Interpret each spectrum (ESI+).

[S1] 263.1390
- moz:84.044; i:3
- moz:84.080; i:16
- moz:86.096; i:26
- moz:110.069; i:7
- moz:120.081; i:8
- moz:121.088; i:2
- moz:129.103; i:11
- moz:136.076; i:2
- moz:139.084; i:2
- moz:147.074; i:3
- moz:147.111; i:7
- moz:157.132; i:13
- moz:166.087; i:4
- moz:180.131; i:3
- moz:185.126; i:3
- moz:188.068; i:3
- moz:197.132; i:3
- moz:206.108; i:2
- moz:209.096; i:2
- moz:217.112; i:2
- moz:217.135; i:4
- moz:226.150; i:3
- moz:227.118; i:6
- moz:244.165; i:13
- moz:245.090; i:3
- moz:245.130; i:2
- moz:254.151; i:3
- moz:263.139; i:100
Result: C14H19N2O3+; most likely C14H18N2O3 as [M+H]+. No structure assigned. A better scan would help confirm this. tR 60 s.
Fragment ions: 84.044 C4H6NO+; 84.080 C5H10N+; 86.096 C5H12N+; 136.076 C8H10NO+; 227.118 C14H15N2O+ (2 H2O lost); 263.139 precursor

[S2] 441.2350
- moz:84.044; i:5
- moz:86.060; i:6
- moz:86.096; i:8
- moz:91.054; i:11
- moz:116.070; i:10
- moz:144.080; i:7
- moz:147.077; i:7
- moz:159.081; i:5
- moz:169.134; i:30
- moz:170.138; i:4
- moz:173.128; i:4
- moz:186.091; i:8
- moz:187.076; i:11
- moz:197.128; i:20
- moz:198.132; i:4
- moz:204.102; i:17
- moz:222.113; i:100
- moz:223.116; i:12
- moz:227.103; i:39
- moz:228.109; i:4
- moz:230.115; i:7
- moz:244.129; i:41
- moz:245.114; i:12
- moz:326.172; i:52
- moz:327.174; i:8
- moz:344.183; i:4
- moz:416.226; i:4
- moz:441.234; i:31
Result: C20H33N4O7+; most likely C20H32N4O7 as [M+H]+. No structure assigned. A better scan would help confirm this. tR 51 s.
Fragment ions: 84.044 C4H6NO+; 86.060 C4H8NO+; 86.096 C5H12N+; 91.054 C7H7+; 116.070 C5H10NO2+; 144.080 C10H10N+; 159.081 C11H11O+; 169.134 C9H17N2O+; 173.128 C8H17N2O2+; 186.091 C12H12NO+; 187.076 C12H11O2+; 197.128 C10H17N2O2+; 204.102 C12H14NO2+; 222.113 C12H16NO3+; 227.103 C10H15N2O4+; 244.129 C10H18N3O4+; 245.114 C10H17N2O5+; 441.234 precursor

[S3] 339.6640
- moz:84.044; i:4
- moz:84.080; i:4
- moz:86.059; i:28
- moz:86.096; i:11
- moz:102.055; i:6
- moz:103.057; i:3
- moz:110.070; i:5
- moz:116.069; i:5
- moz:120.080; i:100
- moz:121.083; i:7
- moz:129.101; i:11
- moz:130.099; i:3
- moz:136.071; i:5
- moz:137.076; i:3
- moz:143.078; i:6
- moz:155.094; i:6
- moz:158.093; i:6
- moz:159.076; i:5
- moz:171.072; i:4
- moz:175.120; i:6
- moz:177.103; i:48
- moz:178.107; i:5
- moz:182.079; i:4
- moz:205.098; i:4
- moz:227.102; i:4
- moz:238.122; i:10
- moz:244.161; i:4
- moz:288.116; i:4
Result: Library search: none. Formula: undetermined. By mass alone: 116.069 C5H10NO2+, 102.055 C4H8NO2+, 86.096 C5H12N+, 86.059 C4H8NO+. tR 51 s.

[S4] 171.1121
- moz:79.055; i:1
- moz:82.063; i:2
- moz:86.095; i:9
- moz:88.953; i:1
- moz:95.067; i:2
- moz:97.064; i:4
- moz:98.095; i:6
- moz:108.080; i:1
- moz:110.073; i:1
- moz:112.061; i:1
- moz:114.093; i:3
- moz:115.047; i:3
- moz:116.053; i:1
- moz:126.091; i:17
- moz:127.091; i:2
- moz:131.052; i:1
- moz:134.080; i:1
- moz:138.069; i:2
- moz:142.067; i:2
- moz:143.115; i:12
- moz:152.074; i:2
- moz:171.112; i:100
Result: C8H15N2O2+; most likely C8H14N2O2 as [M+H]+. No structure assigned. Likely class: Carboxylic acids and derivatives. A better scan would help confirm this. tR 53 s.
Structure candidates for C8H14N2O2 [M+H]+, most likely first: 3-(2-methylpropyl)piperazine-2,5-dione, CC(C)CC1NC(=O)CNC1=O 0.32; CCC(C)C1NC(=O)CNC1=O 0.14; something else 0.54
Fragment ions: 79.055 C6H7+ (C2H8N2O2 lost); 86.095 C5H12N+ (C3H3NO2 lost); 97.064 C6H9O+ (C2H6N2O lost); 98.095 C6H12N+ (C2H3NO2 lost); 108.080 C7H10N+ (CH5NO2 lost); 126.091 C7H12NO+ (CH3NO lost); 171.112 precursor

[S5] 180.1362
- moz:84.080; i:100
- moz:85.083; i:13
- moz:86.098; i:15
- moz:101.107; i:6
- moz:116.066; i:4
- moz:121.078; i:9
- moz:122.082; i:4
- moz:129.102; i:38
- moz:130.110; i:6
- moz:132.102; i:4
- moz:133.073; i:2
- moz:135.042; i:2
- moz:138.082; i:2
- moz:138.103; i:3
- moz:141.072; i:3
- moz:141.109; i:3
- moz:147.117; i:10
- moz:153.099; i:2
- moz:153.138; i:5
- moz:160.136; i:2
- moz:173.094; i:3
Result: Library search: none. Formula: undetermined. By mass alone: 147.117 C11H15+, 84.080 C5H10N+. tR 61 s.

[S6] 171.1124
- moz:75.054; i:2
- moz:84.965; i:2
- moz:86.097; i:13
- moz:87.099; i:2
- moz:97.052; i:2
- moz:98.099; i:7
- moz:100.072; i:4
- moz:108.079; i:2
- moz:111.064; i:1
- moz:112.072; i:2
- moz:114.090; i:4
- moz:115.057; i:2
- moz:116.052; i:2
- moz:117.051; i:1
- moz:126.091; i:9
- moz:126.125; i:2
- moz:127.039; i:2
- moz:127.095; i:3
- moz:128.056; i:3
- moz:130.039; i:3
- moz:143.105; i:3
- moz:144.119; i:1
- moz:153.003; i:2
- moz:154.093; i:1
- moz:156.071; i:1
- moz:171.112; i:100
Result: C8H15N2O2+; most likely C8H14N2O2 as [M+H]+. No structure assigned. tR 52 s.

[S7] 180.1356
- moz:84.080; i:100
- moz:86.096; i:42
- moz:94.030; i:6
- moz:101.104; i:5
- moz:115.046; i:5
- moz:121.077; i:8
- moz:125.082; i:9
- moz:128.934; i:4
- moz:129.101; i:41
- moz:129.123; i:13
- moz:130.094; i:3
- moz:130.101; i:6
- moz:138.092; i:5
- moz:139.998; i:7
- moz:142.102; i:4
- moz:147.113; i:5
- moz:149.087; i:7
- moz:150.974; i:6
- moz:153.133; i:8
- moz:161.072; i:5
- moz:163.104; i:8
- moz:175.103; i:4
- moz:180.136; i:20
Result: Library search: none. Formula: undetermined. By mass alone: 86.096 C5H12N+, 84.080 C5H10N+. tR 58 s.

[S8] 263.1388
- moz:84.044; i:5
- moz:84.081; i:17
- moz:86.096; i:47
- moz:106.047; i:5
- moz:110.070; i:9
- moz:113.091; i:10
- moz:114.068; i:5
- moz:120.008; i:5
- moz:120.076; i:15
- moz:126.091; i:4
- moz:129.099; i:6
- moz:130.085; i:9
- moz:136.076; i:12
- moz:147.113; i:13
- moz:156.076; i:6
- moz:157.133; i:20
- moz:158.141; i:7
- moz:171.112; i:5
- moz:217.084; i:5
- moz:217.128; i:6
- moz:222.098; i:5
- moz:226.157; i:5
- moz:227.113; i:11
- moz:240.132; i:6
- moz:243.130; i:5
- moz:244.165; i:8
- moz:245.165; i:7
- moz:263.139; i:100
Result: C14H19N2O3+; most likely C14H18N2O3 as [M+H]+. No structure assigned. A better scan would help confirm this. tR 58 s.
Fragment ions: 84.044 C4H6NO+; 84.081 C5H10N+; 86.096 C5H12N+; 126.091 C7H12NO+; 130.085 C6H12NO2+; 136.076 C8H10NO+; 147.113 C6H15N2O2+; 171.112 C8H15N2O2+ (C6H4O lost); 217.084 C13H13O3+ (CH6N2 lost); 263.139 precursor

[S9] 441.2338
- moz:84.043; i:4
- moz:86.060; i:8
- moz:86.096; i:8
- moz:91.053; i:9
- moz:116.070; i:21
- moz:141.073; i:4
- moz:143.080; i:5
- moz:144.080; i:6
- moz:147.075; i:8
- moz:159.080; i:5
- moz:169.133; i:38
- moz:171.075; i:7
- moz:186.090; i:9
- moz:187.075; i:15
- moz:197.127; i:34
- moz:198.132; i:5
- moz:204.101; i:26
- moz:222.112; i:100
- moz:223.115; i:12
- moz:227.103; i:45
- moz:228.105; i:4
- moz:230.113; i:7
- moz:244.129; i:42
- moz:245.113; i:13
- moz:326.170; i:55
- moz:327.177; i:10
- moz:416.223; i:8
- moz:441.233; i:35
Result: C20H33N4O7+; most likely C20H32N4O7 as [M+H]+. No structure assigned. A better scan would help confirm this. tR 52 s.
Fragment ions: 86.060 C4H8NO+; 86.096 C5H12N+; 91.053 C7H7+; 116.070 C5H10NO2+; 143.080 C6H11N2O2+; 144.080 C10H10N+; 147.075 C5H11N2O3+; 159.080 C11H11O+; 169.133 C9H17N2O+; 171.075 C7H11N2O3+; 186.090 C12H12NO+; 187.075 C12H11O2+; 197.127 C10H17N2O2+; 204.101 C12H14NO2+; 222.112 C12H16NO3+; 227.103 C10H15N2O4+; 230.113 C9H16N3O4+; 244.129 C10H18N3O4+; 245.113 C10H17N2O5+; 326.170 C15H24N3O5+; 441.233 precursor

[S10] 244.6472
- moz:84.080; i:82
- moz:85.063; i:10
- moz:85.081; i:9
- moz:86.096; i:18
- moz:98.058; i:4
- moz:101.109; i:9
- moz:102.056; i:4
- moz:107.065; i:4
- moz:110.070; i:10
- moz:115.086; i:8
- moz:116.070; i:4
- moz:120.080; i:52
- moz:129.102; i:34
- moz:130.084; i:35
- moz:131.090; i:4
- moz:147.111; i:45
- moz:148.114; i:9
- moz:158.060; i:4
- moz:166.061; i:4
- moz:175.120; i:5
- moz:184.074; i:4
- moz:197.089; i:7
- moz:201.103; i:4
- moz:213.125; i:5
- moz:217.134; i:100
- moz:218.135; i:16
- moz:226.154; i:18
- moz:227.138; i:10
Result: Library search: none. Formula: undetermined. tR 50 s.

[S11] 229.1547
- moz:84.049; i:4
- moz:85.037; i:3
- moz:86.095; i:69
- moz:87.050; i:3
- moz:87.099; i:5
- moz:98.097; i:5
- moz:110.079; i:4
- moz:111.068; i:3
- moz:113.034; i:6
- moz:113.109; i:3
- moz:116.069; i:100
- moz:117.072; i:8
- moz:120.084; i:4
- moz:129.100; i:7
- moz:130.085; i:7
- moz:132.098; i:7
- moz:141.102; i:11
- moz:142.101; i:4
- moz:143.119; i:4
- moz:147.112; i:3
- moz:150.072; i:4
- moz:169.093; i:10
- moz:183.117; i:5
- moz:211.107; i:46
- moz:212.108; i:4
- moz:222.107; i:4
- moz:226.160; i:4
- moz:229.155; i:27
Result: C11H21N2O3+; most likely C11H20N2O3 as [M+H]+. No structure assigned. Likely class: Carboxylic acids and derivatives. A better scan would help confirm this. tR 55 s.
Structure candidates for C11H20N2O3 [M+H]+, most likely first: H-Ile-Pro-OH, CCC(C)C(N)C(=O)N1CCCC1C(=O)O 0.13; Leucylproline, CC(C)CC(N)C(=O)N1CCCC1C(=O)O 0.06; something else 0.81
Fragment ions: 86.095 C5H12N+; 98.097 C6H12N+; 113.034 C4H5N2O2+; 116.069 C5H10NO2+; 130.085 C6H12NO2+ (C5H9NO lost); 141.102 C7H13N2O+ (C4H8O2 lost); 229.155 precursor

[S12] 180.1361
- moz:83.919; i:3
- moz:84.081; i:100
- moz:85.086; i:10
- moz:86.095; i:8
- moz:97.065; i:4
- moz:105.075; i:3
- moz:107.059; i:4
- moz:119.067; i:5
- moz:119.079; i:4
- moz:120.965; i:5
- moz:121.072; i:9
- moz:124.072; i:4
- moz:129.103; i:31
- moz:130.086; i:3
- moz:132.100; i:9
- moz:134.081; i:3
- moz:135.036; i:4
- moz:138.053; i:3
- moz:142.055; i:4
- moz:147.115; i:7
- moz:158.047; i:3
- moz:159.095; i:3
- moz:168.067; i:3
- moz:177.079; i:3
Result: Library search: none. Formula: undetermined. By mass alone: 84.081 C5H10N+. tR 59 s.

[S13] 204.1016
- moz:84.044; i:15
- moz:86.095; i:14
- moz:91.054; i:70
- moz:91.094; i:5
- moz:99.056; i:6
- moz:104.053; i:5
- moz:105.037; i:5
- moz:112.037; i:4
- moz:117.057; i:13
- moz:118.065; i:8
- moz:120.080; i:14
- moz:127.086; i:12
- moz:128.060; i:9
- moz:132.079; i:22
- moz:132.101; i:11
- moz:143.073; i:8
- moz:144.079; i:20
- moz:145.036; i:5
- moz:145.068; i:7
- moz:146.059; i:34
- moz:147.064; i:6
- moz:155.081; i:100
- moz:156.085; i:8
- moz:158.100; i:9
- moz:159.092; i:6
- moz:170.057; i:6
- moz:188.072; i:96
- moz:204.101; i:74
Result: C12H14NO2+; most likely C12H13NO2 as [M+H]+. No structure assigned. tR 55 s.

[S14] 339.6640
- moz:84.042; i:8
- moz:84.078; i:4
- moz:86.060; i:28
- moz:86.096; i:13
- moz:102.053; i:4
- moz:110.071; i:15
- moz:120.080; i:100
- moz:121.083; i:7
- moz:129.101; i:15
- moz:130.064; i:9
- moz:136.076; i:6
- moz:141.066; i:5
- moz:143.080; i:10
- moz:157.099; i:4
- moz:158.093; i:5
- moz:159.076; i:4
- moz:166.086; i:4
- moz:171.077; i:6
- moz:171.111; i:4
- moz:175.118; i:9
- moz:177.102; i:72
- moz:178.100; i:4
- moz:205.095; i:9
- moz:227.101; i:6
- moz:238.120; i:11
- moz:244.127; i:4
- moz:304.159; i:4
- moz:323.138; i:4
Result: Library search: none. Formula: undetermined. By mass alone: 136.076 C8H10NO+, 86.096 C5H12N+, 86.060 C4H8NO+. tR 51 s.

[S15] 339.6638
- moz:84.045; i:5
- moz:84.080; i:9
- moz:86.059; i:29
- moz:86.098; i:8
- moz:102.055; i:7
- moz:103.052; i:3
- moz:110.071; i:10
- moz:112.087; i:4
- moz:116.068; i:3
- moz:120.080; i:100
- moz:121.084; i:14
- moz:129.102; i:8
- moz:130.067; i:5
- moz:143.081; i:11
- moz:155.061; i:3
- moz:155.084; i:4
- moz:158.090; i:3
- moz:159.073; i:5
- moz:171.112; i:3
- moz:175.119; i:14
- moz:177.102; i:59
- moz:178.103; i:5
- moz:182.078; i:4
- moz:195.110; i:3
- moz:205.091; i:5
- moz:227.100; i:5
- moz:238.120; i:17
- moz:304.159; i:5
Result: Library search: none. Formula: undetermined. By mass alone: 102.055 C4H8NO2+, 86.059 C4H8NO+, 84.080 C5H10N+. tR 53 s.

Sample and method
Study organism: Homo sapiens
Acquired on: maXis
Run details: extract: SPE, 100% methanol elution; medium: reinforced clostridial medium; setting: aerobic; material: culture supernatant; strain: Klebsiella sp. OBRC7; method: C18 reverse phase, positive ESI, maXis Impact HD
Project: HMP cultures full set
Repository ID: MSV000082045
